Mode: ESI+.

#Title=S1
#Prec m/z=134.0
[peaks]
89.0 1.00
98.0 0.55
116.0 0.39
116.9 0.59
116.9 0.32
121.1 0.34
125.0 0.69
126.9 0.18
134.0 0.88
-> Reads as inorganic or metal-containing ion. Confidence 0.80. Eluted at 297 s.

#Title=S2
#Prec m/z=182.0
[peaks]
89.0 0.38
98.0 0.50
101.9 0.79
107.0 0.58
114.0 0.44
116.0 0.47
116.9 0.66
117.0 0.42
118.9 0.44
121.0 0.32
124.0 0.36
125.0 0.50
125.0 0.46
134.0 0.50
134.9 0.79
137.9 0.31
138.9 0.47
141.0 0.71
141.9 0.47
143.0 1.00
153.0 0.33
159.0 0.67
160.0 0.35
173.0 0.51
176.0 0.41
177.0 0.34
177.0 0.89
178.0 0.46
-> Reads as inorganic or metal-containing ion. Confidence 0.65. Eluted at 287 s.

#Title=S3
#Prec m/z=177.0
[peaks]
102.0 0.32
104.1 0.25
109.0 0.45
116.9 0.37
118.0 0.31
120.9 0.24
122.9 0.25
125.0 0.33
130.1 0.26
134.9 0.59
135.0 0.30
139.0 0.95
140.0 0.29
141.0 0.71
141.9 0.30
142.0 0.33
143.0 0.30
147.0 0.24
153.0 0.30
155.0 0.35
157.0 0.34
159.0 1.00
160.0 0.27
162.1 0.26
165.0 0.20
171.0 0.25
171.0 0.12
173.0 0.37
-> Reads as inorganic or metal-containing ion. Confidence 0.65. Eluted at 285 s.

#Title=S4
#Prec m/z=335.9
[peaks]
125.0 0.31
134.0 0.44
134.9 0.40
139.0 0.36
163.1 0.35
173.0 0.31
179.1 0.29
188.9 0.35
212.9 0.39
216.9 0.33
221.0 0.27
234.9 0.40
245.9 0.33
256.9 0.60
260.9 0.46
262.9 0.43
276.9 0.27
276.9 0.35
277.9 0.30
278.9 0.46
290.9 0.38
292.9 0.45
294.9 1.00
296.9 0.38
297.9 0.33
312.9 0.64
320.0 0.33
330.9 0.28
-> Reads as inorganic or metal-containing ion. Confidence 0.65. Eluted at 321 s.

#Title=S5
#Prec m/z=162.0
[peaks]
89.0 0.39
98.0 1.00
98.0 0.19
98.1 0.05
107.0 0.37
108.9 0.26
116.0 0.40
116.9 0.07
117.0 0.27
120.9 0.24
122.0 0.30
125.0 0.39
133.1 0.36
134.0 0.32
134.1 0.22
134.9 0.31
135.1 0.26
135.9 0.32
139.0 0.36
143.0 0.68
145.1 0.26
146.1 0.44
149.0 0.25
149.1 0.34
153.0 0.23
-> Reads as inorganic or metal-containing ion. Confidence 0.65. Eluted at 307 s.

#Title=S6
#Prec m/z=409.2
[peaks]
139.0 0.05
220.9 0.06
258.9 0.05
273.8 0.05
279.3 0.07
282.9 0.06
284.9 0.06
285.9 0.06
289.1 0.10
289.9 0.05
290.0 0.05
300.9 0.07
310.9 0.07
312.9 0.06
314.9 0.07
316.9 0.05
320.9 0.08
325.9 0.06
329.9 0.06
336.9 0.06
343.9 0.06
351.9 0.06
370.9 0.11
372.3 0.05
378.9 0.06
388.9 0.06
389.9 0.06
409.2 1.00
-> Best ion formula, uncertain: C22H26NaO6+. This ion alone may not settle the call. Eluted at 309 s.

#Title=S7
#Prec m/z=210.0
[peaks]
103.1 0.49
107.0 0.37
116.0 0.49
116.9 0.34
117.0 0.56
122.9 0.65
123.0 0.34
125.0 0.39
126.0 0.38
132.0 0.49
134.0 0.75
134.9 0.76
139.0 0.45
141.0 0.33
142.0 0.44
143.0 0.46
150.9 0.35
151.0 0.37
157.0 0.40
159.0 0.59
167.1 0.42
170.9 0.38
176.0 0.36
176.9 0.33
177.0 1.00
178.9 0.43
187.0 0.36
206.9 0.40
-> Reads as inorganic or metal-containing ion. Confidence 0.65. Eluted at 296 s.

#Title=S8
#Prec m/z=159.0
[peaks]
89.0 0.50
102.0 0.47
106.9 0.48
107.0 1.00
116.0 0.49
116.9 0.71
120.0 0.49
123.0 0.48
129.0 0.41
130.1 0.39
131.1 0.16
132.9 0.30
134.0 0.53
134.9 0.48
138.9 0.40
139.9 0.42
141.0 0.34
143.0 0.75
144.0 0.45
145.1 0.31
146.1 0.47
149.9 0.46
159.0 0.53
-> Reads as inorganic or metal-containing ion. Confidence 0.65. Eluted at 304 s.

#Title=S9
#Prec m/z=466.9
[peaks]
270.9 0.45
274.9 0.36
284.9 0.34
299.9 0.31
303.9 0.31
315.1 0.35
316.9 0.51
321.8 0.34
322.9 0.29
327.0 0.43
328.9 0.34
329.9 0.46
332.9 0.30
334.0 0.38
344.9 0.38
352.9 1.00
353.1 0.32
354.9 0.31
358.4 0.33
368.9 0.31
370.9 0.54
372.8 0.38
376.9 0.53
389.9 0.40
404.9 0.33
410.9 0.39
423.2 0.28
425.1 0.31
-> Reads as inorganic or metal-containing ion. Confidence 0.65. Eluted at 286 s.

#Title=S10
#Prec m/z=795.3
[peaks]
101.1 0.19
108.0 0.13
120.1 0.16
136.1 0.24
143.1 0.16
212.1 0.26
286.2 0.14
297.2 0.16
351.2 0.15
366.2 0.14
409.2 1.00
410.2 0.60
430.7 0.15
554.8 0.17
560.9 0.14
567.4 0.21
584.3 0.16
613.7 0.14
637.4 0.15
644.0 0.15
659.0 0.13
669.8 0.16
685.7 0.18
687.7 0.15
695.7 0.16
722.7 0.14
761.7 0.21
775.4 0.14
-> Best ion formula, uncertain: C44H52NaO12+. This ion alone may not settle the call. Eluted at 311 s.

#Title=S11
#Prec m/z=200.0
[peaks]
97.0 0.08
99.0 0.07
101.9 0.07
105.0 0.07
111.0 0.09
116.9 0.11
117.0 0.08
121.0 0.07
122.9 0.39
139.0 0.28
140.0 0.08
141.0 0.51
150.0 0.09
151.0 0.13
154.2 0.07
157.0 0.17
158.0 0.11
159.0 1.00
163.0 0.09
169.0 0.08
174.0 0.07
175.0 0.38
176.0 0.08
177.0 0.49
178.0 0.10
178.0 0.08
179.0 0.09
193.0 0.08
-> Reads as inorganic or metal-containing ion. Confidence 0.80. Eluted at 308 s.

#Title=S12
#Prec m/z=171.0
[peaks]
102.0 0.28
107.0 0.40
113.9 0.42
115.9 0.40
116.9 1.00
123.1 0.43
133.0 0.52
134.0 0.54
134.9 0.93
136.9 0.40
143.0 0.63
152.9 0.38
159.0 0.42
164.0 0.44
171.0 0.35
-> Reads as inorganic or metal-containing ion. Confidence 0.65. Eluted at 288 s.

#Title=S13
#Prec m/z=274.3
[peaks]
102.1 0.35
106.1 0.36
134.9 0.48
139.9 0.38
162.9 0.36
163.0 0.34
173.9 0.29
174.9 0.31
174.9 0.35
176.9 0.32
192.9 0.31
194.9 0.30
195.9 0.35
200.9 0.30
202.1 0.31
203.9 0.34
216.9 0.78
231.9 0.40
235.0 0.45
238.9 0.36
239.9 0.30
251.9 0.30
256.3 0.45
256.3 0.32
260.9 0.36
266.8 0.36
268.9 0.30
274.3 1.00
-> Best ion formula, uncertain: C16H36NO2+. This scan alone may not settle the call. Eluted at 305 s.

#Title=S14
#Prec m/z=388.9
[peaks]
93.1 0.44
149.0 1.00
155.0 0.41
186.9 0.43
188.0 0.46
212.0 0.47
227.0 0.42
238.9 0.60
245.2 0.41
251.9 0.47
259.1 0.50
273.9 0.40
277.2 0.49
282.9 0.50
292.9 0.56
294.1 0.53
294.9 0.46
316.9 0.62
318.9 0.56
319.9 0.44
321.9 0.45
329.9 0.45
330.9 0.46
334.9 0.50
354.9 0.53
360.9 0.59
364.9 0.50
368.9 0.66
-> Reads as inorganic or metal-containing ion. Confidence 0.65. Eluted at 314 s.

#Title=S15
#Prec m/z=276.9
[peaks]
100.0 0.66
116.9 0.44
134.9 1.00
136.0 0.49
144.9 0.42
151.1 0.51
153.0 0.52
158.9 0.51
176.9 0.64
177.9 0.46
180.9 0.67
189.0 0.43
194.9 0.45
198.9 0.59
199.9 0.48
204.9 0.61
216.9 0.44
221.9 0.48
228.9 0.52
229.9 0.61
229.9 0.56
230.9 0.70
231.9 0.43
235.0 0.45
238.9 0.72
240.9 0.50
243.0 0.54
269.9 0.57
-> Reads as inorganic or metal-containing ion. Confidence 0.65. Eluted at 319 s.

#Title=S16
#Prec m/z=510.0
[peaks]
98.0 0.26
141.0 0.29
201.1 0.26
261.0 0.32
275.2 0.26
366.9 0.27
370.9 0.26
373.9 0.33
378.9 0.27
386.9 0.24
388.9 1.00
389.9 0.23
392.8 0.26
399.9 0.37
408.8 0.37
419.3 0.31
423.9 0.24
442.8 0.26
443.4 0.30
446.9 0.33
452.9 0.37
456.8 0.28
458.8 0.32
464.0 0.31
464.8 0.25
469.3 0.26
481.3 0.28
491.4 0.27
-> Reads as inorganic or metal-containing ion. Confidence 0.65. Eluted at 288 s.

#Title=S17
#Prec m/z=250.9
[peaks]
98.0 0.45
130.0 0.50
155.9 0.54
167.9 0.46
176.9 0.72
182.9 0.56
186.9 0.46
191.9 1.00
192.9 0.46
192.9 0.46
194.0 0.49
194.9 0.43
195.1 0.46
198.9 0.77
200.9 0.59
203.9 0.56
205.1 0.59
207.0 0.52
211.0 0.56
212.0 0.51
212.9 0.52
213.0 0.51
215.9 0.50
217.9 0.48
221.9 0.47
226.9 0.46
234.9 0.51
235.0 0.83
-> Reads as inorganic or metal-containing ion. Confidence 0.65. Eluted at 289 s.

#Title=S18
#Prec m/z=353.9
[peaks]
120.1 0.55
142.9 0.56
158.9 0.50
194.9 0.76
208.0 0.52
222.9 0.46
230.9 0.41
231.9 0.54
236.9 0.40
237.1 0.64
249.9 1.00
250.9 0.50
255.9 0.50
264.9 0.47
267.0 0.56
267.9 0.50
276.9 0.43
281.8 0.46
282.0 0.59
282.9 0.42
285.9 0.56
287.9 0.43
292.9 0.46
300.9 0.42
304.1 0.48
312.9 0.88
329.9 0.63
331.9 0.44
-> Reads as inorganic or metal-containing ion. Confidence 0.65. Eluted at 286 s.

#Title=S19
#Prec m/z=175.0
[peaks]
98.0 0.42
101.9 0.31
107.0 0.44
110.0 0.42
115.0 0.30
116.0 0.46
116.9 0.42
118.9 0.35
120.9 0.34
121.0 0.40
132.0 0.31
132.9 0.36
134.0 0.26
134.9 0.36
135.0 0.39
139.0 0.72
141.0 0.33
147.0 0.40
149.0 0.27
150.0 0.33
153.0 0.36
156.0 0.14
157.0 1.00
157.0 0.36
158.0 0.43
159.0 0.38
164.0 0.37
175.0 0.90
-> Reads as inorganic or metal-containing ion. Confidence 0.65. Eluted at 313 s.

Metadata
Sample origin: Homo sapiens
Acquired on: maXis
Preparation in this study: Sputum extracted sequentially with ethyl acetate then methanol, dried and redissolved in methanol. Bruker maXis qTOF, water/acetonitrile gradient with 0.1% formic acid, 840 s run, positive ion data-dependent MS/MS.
This injection: material: sputum; clinical group: cystic fibrosis; extract: ethyl acetate then methanol; method: Bruker maXis qTOF, positive mode, LC-MS/MS
Dataset: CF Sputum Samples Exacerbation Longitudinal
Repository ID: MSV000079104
